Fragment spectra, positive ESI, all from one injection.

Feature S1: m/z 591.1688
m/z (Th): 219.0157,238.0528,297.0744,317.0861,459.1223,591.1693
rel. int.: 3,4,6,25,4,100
label: -,-,C17H13O5+,C13H17O9+,-,C26H32NaO14+ (precursor)
Call: Likely formula C26H32O14 ([M+Na]+, ion C26H32NaO14+). This scan alone may not settle the call. Estimated probability 0.89. Retention time: 3.5 min.

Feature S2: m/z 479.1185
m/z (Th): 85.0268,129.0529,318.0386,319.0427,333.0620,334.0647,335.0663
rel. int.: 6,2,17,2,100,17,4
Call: Best ion formula, uncertain: C22H23O12+. This scan alone may not settle the call. Retention time: 3.5 min.

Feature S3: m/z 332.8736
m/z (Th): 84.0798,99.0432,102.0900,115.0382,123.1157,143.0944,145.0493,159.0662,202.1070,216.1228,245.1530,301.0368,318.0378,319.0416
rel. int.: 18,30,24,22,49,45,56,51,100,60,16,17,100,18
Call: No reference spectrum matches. No formula scored well. Small ions: 115.0382 C5H7O3+. Retention time: 3.5 min.

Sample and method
Source given for the study: food metagenome
Mass spectrometer: maXis
This injection: strain: apple variety Granny; method: C18 reverse phase, positive ESI, maXis Impact HD; extract: methanol; latitude and longitude as deposited: 33.09 N, 116.64 W; material: apple juice; time: day 0 of fermentation
Dataset: GFOP - Food - Plate1-26;28
